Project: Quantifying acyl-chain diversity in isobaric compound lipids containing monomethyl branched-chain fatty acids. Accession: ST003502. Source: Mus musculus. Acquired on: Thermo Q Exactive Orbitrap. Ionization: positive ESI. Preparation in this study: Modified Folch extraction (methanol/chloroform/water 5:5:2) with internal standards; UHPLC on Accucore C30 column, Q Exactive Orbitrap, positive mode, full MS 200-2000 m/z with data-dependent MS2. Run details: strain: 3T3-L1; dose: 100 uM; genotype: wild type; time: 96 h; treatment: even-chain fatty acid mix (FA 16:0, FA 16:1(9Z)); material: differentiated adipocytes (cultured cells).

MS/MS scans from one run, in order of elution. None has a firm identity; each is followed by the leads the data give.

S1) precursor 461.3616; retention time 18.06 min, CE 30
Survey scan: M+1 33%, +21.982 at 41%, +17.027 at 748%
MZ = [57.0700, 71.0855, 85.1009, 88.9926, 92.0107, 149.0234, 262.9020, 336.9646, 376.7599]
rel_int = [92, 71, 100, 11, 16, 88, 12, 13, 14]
Tentatively CC(C)CCCCCCCCOC(=O)c1ccccc1C(=O)OCCCCCCCC(C)C or a related isomer (C29H48O4, [M+H]+). Class: Benzene and substituted derivatives.
Assigned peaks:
  m/z 149.0234 C8H5O3+
  m/z 85.1009 C6H13+
  m/z 71.0855 C5H11+
  m/z 57.0700 C4H9+
Ranked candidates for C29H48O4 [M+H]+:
  CC(C)CCCCCCCCOC(=O)c1ccccc1C(=O)OCCCCCCCC(C)C, p=16%
  1-O-decyl 2-O-undecyl benzene-1,2-dicarboxylate, CCCCCCCCCCCOC(=O)c1ccccc1C(=O)OCCCCCCCCCC, p=8%
  CC(C)CCCCCCCCCCOC(=O)c1ccccc1C(=O)OCCCCCC(C)C, p=5%
  1-O-decyl 2-O-(9-methyldecyl) benzene-1,2-dicarboxylate, CCCCCCCCCCOC(=O)c1ccccc1C(=O)OCCCCCCCCC(C)C, p=4%
  2-O-(8-methylnonyl) 1-O-undecyl benzene-1,2-dicarboxylate, CCCCCCCCCCCOC(=O)c1ccccc1C(=O)OCCCCCCCC(C)C, p=3%
  something else, p=64%

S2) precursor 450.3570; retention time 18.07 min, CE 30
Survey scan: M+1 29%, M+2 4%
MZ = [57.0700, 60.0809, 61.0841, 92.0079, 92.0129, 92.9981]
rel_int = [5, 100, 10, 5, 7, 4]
Composition C27H48NO4+; not identified further. A better scan would help confirm this.
Assigned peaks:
  m/z 60.0809 C3H10N+
  m/z 57.0700 C4H9+

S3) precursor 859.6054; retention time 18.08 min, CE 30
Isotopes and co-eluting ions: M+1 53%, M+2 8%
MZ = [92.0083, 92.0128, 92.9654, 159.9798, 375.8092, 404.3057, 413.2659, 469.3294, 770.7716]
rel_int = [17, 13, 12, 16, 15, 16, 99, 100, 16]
C52H84NaO8+; most likely C26H42O4 as [2M+Na]+. No structure assigned. Class: Benzene and substituted derivatives. This ion alone may not settle the call.
Assigned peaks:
  m/z 469.3294 C30H45O4+
  m/z 413.2659 C24H38NaO4+
  m/z 404.3057 C29H40O+•
